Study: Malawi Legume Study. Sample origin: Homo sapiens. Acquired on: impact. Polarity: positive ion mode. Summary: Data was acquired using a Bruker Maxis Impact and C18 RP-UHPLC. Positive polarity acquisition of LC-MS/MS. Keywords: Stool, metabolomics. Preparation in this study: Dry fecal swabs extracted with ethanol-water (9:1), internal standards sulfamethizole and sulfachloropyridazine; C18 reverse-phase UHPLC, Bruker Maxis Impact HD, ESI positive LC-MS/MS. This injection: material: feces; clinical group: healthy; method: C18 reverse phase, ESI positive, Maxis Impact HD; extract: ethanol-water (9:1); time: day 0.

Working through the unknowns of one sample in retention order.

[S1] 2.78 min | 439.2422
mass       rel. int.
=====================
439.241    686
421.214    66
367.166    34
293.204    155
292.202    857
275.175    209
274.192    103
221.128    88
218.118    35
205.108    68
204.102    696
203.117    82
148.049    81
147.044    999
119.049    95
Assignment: [M+H]+ of C25H31N3O4; probably Dicoumaroyl Spermidine, O=C(C=Cc1ccc(O)cc1)NCCCCNCCCNC(=O)C=Cc1ccc(O)cc1 or a near isomer. The selected precursor is its M+1 isotope peak.

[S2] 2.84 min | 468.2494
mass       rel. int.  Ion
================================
468.249    999        precursor
337.100    27
323.220    40
322.215    166
305.193    41
304.201    37         C17H26N3O2+ loss of C9H8O3
292.202    129        C16H26N3O2+ loss of C10H8O3
275.167    53         C20H21N+•
251.140    36         C13H19N2O3+
246.143    26
235.121    26         C13H17NO3+•
234.111    47         C13H16NO3+
204.104    109
178.059    34
177.054    175        C10H9O3+
147.042    101        C7H5N3O+•
146.033    30
145.027    141
Assignment: [M+H]+ of C26H33N3O5; a weak lead is COc1cc(C=CC(=O)NCCCNCCCCNC(=O)C=Cc2ccc(O)cc2)ccc1O or something close to it.
Structure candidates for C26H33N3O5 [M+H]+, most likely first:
  COc1cc(C=CC(=O)NCCCCNCCCNC(=O)C=Cc2ccc(O)cc2)ccc1O: 0.09
  COc1cc(C=CC(=O)NCCCN(CCCCN)C(=O)C=Cc2ccc(O)cc2)ccc1O: 0.09
  COc1cc(C=CC(=O)N(CCCN)CCCCNC(=O)C=Cc2ccc(O)cc2)ccc1O: 0.08
  COc1cc(C=CC(=O)NCCCCN(CCCN)C(=O)C=Cc2ccc(O)cc2)ccc1O: 0.06
  COc1cc(C=CC(=O)NCCCNCCCCNC(=O)C=Cc2ccc(O)cc2)ccc1O: 0.06
  not listed: 0.62

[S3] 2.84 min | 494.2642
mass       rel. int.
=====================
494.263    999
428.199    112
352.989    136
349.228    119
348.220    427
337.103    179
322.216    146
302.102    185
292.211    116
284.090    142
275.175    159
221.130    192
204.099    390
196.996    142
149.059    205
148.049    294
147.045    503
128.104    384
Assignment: Best ion formula, uncertain: C28H36N3O5+. A better scan would help confirm this.

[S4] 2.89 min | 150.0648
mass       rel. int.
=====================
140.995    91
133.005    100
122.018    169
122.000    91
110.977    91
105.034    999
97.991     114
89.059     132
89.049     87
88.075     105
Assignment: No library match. No confident formula. By mass alone: 89.059 C4H9O2+.

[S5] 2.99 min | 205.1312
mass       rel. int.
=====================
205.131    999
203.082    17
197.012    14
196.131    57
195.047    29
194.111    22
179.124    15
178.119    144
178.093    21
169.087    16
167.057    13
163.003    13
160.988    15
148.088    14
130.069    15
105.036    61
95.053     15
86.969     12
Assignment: The ion is C10H18N2NaO+. A better scan would help confirm this.

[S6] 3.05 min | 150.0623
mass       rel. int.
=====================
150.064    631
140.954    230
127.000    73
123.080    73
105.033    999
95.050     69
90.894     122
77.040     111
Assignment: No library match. No confident formula.

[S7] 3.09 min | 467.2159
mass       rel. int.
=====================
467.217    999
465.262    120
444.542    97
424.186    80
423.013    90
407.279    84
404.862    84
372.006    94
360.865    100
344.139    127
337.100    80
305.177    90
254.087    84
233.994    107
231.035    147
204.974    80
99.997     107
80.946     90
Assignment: Best ion formula, uncertain: C24H32N2NaO6+. Another ion of the same compound would help confirm this.

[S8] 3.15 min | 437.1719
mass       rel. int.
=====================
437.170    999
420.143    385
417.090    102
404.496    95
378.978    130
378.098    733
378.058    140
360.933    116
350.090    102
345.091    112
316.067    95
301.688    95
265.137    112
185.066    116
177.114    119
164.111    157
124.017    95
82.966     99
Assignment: Best ion formula, uncertain: C24H25N2O6+. A better scan would help confirm this.

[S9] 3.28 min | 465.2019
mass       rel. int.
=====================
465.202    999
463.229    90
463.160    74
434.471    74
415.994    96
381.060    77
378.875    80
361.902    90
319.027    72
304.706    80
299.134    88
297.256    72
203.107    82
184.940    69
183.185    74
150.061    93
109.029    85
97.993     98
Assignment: Best ion formula, uncertain: C24H30N2NaO6+. Another ion of the same compound would help confirm this.

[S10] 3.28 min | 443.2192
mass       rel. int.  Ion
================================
443.221    318        precursor
441.200    65
422.876    67
389.156    65
386.973    83
384.075    83
361.922    116
321.144    80         C16H21N2O5+ loss of C8H10O
267.171    173        C14H23N2O3+ loss of C10H8O3
251.152    139        C14H21NO3+•
197.032    77
184.074    80
183.085    75
177.055    999        C10H9O3+
145.033    106
134.033    67
119.084    62
118.063    70
Assignment: Best ion formula, uncertain: C24H31N2O6+.

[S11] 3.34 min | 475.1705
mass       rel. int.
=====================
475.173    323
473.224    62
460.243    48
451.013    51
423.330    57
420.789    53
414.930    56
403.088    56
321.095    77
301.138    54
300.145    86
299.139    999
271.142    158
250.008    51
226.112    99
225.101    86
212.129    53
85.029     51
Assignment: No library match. No confident formula. Precursor loses C6H8O6 to 299.139. By mass alone: 85.029 C4H5O2+.

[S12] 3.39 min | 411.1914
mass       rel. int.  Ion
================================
411.191    459        precursor
409.223    92
407.714    67
370.330    67
334.095    80
291.102    86         C19H15O3+ loss of C4H12N2O2
283.026    63
265.154    497        C14H21N2O3+ loss of C9H6O2
235.145    375        C13H19N2O2+ loss of C10H8O3
233.014    75
218.120    90
178.059    173
177.056    999        C10H9O3+
149.061    61         C9H9O2+
147.048    469
145.027    206
119.048    120
117.031    59
Assignment: C23H27N2O5+; most likely C23H26N2O5 as [M+H]+. No structure assigned. A better scan would help confirm this.
Structure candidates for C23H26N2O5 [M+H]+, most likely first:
  COc1cc(C=CC(=O)NCCCCNC(=O)C=Cc2ccc(O)cc2)ccc1O: 0.35
  not listed: 0.65

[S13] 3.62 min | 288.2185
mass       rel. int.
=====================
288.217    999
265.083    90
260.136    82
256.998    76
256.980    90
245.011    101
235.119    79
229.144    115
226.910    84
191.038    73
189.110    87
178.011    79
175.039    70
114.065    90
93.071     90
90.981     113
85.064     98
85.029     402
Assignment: Best ion formula, uncertain: C15H30NO4+.

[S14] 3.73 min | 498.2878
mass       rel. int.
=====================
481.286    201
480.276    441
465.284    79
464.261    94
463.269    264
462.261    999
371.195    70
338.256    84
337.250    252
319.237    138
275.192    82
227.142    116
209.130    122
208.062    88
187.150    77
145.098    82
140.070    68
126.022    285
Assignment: The ion is C26H44NO6S+. May be an in-source fragment.

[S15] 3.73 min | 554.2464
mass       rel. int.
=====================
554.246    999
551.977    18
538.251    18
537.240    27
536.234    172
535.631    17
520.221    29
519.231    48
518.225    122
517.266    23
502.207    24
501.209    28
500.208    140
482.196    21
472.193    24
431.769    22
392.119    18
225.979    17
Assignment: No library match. No confident formula. Precursor loses H2O to 536.234, 2 H2O to 518.225.

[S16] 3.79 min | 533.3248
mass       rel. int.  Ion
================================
531.266    236
517.307    185        C26H47NO7S+•
516.301    423        C26H46NO7S+ loss of NH3
499.289    275
498.287    647        C26H44NO6S+ loss of H2O + NH3
484.254    144
482.292    221
480.282    615
464.299    157        C26H42NO6+ loss of H7NOS
463.263    183        C25H39N2O4S+ loss of CH10O3
462.268    999        C26H40NO4S+ loss of H9NO3
462.216    112
413.267    122
337.257    391
337.119    120
223.149    144        C17H19+
148.004    337
126.022    114        C2H8NO3S+
Assignment: [M+NH4]+ of C26H45NO7S; probably Taurocholic acid, CC(CCC(=O)NCCS(=O)(=O)O)C1CCC2C3C(O)CC4CC(O)CCC4(C)C3CC(O)C12C or a near isomer. Class: Steroids and steroid derivatives.
Structure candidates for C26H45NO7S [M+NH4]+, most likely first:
  CC(CCC(=O)NCCS(=O)(=O)O)C1CCC2C3(O)CCC4CC(O)CCC4(C)C3CC(O)C12C: 0.09
  Taurocholic acid, CC(CCC(=O)NCCS(=O)(=O)O)C1CCC2C3C(O)CC4CC(O)CCC4(C)C3CC(O)C12C: 0.06
  not listed: 0.85

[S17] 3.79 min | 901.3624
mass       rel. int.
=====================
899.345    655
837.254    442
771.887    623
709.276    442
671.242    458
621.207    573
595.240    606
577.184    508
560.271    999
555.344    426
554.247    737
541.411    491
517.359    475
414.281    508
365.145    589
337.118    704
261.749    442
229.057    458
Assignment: Best ion formula, uncertain: C48H54N4NaO12+. Another ion of the same compound would help confirm this.

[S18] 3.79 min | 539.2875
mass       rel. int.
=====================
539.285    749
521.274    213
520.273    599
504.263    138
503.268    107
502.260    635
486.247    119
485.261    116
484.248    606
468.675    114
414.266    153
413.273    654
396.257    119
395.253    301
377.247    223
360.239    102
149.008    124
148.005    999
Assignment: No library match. No confident formula. Precursor loses 2 H2O to 503.268.

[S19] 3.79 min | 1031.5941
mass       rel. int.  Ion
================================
996.232    114
974.188    114
681.624    128        C43H85O3S+
677.230    114        C30H45O13S2+
626.723    114
555.234    155
554.246    209
516.300    111
499.303    111
498.305    148
481.282    215
463.268    175
462.267    999
338.257    135
337.251    336
299.145    121
227.148    135        C13H23OS+
126.020    141        C5H4NO3+
Assignment: Best ion formula, uncertain: C52H91N2O14S2+.

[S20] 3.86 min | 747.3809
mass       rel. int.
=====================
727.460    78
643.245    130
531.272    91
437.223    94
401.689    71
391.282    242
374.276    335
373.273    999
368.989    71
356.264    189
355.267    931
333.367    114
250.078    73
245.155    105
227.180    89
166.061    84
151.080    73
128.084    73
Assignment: Best ion formula, uncertain: C36H59O16+. A better scan would help confirm this.

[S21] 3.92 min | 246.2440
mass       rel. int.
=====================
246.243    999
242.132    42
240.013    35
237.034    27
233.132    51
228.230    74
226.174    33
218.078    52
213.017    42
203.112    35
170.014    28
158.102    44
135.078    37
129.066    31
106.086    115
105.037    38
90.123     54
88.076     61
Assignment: Best ion formula, uncertain: C14H32NO2+.

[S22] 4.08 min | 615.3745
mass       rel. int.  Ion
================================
579.358    153
562.355    49
561.348    162
439.351    78
421.328    185
405.329    78
404.323    274
403.321    659        C26H43O3+
386.318    165        C26H42O2+•
385.310    999        C26H41O2+
367.300    70
349.290    100
337.103    50
281.225    47
242.200    52
213.167    70
159.116    82
129.089    74
Assignment: C32H55O11+; most likely C32H54O11 as [M+H]+. No structure assigned. Class: Steroids and steroid derivatives. A better scan would help confirm this.

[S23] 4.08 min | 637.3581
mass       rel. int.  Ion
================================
637.361    999        precursor
635.252    89
595.153    91
581.388    97
538.253    221
537.343    86
479.338    89         C28H47O6+ loss of C4H7NaO5
464.289    97         C30H40O4+•
463.313    97
462.318    232
461.324    805        C26H46NaO5+ loss of C6H8O6
461.282    172
461.251    133        C24H38NaO7+ loss of C8H16O4
460.835    86
354.855    100
337.108    138        C20H17O5+
217.156    136        C13H22NaO+
118.993    100
Assignment: Best ion formula, uncertain: C32H54NaO11+. A better scan would help confirm this.

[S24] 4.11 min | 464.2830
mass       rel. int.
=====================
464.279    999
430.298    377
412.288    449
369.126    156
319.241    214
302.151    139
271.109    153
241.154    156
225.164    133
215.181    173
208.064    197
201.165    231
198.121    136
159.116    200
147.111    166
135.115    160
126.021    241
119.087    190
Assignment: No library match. No confident formula. By mass alone: 159.116 C12H15+.

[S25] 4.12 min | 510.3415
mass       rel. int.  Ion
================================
510.343    95         precursor
493.335    124
492.331    167        C28H46NO6+ loss of H2O
487.492    91
475.327    105        C28H45NO5+•
474.329    601
458.315    162
457.321    95
456.312    999        C28H42NO4+ loss of 3 H2O
355.281    107
339.260    88
338.258    148
337.236    107        C20H33O4+ loss of C8H15NO3
319.237    131
281.186    117
253.198    98
211.144    143
120.065    229        C4H10NO3+
Assignment: Best ion formula, uncertain: C28H48NO7+. Class: Steroids and steroid derivatives.
